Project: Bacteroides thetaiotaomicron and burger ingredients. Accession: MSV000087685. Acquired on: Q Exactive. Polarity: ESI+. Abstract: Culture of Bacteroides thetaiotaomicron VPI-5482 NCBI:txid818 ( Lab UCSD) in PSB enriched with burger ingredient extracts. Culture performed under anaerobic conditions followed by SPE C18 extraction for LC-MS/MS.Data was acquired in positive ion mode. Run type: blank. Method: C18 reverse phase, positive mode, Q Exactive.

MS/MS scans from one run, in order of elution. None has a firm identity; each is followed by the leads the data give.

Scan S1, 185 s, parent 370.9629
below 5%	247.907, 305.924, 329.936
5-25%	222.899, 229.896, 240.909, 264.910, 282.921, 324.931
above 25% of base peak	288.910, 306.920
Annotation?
Reads as inorganic or metal-containing ion. Estimated probability 0.80.

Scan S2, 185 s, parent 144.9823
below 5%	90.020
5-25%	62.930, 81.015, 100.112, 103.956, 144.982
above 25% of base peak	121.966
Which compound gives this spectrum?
Reads as inorganic or metal-containing ion. A better scan would help confirm this. Estimated probability 0.78.

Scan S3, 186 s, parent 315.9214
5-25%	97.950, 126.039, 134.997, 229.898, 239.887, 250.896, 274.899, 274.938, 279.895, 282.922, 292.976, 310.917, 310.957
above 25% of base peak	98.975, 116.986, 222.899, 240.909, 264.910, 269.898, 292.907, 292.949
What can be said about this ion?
Reads as inorganic or metal-containing ion. Estimated probability 0.80.

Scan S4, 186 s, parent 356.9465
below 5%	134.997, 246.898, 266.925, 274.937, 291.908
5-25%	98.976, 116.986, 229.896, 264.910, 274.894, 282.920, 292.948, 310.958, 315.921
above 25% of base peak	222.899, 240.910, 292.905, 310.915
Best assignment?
Reads as inorganic or metal-containing ion. Estimated probability 0.65.

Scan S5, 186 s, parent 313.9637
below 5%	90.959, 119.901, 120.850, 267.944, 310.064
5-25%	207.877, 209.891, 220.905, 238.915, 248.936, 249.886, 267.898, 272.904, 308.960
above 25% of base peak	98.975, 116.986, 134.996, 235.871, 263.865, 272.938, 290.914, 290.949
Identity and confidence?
Reads as inorganic or metal-containing ion. Estimated probability 0.80.

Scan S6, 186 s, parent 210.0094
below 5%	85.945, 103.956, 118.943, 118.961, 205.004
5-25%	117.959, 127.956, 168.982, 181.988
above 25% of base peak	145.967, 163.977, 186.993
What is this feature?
Reads as inorganic or metal-containing ion. Estimated probability 0.80.

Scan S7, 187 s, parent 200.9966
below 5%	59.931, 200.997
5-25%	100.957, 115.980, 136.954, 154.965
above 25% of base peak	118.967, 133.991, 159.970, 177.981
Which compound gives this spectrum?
Reads as inorganic or metal-containing ion. Estimated probability 0.80.

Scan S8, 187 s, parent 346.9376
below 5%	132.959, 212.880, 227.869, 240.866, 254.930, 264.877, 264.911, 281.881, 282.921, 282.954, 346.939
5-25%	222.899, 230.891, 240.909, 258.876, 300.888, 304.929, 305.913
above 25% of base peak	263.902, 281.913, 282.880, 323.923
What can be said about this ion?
Reads as inorganic or metal-containing ion. Estimated probability 0.65.

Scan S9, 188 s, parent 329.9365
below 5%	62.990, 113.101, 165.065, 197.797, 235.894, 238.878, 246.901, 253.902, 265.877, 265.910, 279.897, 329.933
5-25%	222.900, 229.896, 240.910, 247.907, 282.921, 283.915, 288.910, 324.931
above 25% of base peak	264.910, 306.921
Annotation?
Reads as inorganic or metal-containing ion. Estimated probability 0.80.

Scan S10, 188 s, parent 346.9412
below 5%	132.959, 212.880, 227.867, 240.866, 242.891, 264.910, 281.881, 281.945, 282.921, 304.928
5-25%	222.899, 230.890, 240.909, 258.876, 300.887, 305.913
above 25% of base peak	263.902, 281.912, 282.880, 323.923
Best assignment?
Reads as inorganic or metal-containing ion. Estimated probability 0.65.

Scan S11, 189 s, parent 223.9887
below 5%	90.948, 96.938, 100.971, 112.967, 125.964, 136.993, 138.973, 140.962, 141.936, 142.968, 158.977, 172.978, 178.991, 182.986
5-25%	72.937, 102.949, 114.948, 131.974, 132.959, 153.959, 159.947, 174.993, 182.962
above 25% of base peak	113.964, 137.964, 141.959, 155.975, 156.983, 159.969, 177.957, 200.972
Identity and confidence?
Reads as inorganic or metal-containing ion. Estimated probability 0.80.

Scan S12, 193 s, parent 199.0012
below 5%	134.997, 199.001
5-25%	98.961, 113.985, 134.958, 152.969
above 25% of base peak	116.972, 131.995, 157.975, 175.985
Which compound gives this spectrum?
Reads as inorganic or metal-containing ion. Estimated probability 0.80.

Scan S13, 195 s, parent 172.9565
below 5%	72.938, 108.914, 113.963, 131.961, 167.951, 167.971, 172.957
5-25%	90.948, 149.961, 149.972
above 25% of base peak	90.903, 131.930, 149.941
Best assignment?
Reads as inorganic or metal-containing ion. Estimated probability 0.80.

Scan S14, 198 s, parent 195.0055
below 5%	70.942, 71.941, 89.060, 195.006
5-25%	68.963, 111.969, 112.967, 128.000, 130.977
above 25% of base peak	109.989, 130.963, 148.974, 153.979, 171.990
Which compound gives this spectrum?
Reads as inorganic or metal-containing ion. Estimated probability 0.80.

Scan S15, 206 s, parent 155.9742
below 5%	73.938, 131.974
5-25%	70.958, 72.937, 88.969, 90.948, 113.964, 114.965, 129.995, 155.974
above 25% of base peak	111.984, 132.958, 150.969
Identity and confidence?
Reads as inorganic or metal-containing ion. Estimated probability 0.80.

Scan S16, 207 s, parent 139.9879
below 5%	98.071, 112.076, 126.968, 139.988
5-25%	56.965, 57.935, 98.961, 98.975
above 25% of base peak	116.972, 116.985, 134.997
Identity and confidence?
Reads as inorganic or metal-containing ion. Estimated probability 0.80.
